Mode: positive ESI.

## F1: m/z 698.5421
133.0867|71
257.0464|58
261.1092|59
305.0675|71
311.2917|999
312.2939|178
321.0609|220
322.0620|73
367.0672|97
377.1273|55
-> Best ion formula, uncertain: C36H76NO11+. A better scan would help confirm this. RT 565 s.

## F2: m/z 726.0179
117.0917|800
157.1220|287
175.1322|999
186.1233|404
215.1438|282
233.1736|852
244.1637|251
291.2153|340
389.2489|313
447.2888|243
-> Fragments with one fitting formula: 157.1220 C9H17O2+. Formula: undetermined. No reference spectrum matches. RT 553 s.

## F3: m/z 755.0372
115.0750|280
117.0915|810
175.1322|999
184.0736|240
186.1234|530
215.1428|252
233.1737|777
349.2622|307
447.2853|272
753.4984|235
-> Fragments with one fitting formula: 117.0915 C6H13O2+, 115.0750 C6H11O2+. Formula: undetermined. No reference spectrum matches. RT 565 s.

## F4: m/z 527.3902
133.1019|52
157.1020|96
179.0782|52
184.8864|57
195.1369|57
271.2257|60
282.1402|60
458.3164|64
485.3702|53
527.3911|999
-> Composition C28H56NaO7+; not identified further. Another ion of the same compound would help confirm this. RT 574 s.

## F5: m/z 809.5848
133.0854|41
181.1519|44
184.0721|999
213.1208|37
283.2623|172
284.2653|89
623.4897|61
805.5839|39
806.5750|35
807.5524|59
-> Tentatively the lipid PC 38:5 (C46H82NO8P, [M+H]+). The selected precursor is its M+1 isotope peak. RT 574 s.

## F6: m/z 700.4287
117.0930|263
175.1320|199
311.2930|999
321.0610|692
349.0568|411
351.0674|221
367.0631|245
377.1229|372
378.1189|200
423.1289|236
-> Best ion formula, uncertain: C36H62NO12+. A better scan would help confirm this. RT 566 s.

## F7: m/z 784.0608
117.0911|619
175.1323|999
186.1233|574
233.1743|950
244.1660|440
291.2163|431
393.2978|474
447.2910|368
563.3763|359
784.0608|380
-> Fragments with one fitting formula: 117.0911 C6H13O2+. Formula: undetermined. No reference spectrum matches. RT 583 s.

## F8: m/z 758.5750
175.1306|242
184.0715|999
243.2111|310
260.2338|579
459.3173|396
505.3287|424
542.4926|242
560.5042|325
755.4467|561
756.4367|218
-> Formula: undetermined. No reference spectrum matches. RT 564 s.

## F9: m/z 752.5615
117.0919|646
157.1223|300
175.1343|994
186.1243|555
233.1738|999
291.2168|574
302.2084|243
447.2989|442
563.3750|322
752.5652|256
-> Fragments with one fitting formula: 157.1223 C9H17O2+. Formula: undetermined. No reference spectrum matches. RT 568 s.

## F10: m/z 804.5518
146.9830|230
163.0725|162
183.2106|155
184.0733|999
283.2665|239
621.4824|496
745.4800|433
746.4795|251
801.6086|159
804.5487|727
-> Neutral losses: C3H9N to 745.4800. Assigned ions: 745.4800 C43H70O8P+, 621.4824 C34H70O7P+, 184.0733 C5H15NO4P+, 146.9830 C4H4O4P+. Tentatively the lipid PC 38:7 (C46H78NO8P, [M+H]+). RT 575 s.

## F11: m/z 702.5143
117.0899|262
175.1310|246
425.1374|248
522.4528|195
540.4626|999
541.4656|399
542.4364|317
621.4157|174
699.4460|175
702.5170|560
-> Neutral losses: C6H10O5 to 540.4626, C6H12O6 to 522.4528. Formula: undetermined. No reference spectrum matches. RT 556 s.

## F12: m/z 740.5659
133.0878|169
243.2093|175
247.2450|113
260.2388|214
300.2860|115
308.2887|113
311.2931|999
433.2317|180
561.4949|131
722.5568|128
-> Neutral losses: H2O to 722.5568. Peaks explained: 722.5568 C42H76NO8+, 311.2931 C20H39O2+, 243.2093 C18H27+. Best ion formula, uncertain: C42H78NO9+. RT 563 s.

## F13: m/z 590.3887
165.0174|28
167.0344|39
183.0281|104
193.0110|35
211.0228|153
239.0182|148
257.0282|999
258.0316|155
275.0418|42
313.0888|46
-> Fragment formulas: 257.0282 C10H9O8+, 239.0182 C10H7O7+, 211.0228 C9H7O6+. Best ion formula, uncertain: C30H56NO10+. RT 551 s.

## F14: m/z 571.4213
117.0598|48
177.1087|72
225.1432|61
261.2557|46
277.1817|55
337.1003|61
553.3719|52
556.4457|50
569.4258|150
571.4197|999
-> Formula: undetermined. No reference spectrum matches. RT 571 s.

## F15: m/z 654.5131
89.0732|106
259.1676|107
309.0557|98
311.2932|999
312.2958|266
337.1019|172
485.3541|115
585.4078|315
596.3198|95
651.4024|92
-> Fragment formulas: 311.2932 C20H39O2+, 259.1676 C17H23O2+. Best ion formula, uncertain: C34H72NO10+. RT 568 s.
Chance of each structure for C34H68O10 [M+NH4]+: CCCCCCCCCCCCCCCCCC(=O)OCCOCCOCCOCCOCCOCCOCCOCCO: 38%; other: 62%

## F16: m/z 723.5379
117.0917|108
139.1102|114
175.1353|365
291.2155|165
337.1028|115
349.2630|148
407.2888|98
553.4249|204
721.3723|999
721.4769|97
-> Best ion formula, uncertain: C42H75O9+. Another ion of the same compound would help confirm this. RT 549 s.

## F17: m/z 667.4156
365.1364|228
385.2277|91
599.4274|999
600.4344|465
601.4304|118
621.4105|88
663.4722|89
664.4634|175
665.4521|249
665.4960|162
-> Best ion formula, uncertain: C38H60NaO8+. RT 590 s.

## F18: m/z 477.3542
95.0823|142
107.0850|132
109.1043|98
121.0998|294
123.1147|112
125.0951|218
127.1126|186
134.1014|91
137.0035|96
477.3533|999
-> Best ion formula, uncertain: C29H49O5+. A better scan would help confirm this. RT 587 s.

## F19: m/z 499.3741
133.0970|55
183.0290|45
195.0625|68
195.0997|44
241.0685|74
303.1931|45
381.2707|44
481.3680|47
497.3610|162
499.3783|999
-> Fragments with one fitting formula: 133.0970 C5H13N2O2+. Formula: undetermined. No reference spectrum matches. RT 550 s.

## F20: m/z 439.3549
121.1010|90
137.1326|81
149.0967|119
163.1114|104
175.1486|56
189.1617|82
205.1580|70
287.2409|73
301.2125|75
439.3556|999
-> Assigned ions: 205.1580 C14H21O+, 163.1114 C11H15O+, 137.1326 C10H17+, 121.1010 C9H13+. Composition C30H47O2+; not identified further. RT 577 s.

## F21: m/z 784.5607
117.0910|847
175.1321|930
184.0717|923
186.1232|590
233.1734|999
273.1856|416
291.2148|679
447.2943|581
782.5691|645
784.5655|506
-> Fragments with one fitting formula: 117.0910 C6H13O2+. Formula: undetermined. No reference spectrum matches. RT 580 s.

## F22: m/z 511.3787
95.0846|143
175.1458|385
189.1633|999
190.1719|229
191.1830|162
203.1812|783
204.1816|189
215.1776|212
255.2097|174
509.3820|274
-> Best ion formula, uncertain: C33H51O4+. A better scan would help confirm this. RT 558 s.

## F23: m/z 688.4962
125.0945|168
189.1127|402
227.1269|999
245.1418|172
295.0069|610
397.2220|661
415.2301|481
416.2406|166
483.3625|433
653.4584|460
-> Neutral losses: H2O + NH3 to 653.4584. Composition C37H70NO10+; not identified further. A better scan would help confirm this. RT 574 s.

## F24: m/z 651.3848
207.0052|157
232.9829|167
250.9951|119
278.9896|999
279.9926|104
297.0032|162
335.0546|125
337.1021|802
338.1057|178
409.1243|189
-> Tentative formulas, best first: C32H60O11P+ (90% of fragment height). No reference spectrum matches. RT 550 s.

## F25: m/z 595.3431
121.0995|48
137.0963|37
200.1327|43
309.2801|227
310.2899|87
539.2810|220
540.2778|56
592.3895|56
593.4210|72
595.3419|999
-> Neutral losses: C4H8 to 539.2810. Fragments with one fitting formula: 137.0963 C9H13O+. Formula: undetermined. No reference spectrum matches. RT 561 s.

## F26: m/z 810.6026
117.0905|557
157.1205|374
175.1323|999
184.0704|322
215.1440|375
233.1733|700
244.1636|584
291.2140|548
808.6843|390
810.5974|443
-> Tentatively the lipid PC 38:4 (C46H84NO8P, [M+H]+). A better scan would help confirm this. RT 596 s.

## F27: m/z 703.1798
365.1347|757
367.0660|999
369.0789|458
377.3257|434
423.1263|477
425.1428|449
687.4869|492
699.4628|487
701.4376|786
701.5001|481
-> Formula: undetermined. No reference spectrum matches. RT 547 s.

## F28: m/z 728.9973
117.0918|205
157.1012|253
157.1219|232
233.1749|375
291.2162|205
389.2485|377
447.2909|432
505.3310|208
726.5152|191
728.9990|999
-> Fragments with one fitting formula: 157.1219 C9H17O2+, 157.1012 C12H13+. Formula: undetermined. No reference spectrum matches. RT 554 s.

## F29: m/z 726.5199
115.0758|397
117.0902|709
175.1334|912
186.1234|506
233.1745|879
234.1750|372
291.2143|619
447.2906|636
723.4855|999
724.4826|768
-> Fragments with one fitting formula: 115.0758 C6H11O2+. Formula: undetermined. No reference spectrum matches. RT 550 s.

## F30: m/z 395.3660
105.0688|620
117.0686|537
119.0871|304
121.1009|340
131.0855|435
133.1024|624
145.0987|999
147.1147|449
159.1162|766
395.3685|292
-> Best ion formula, uncertain: C29H47+. A better scan would help confirm this. RT 591 s.

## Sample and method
Sample origin: Homo sapiens
Mass spectrometer: maXis
Study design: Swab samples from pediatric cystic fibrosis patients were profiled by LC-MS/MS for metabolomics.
Clinical group: pediatric cystic fibrosis
Method: maXis LC-MS/MS
Data set: Pediatric CF samples
Tags: Cystic fibrosis, pediatric
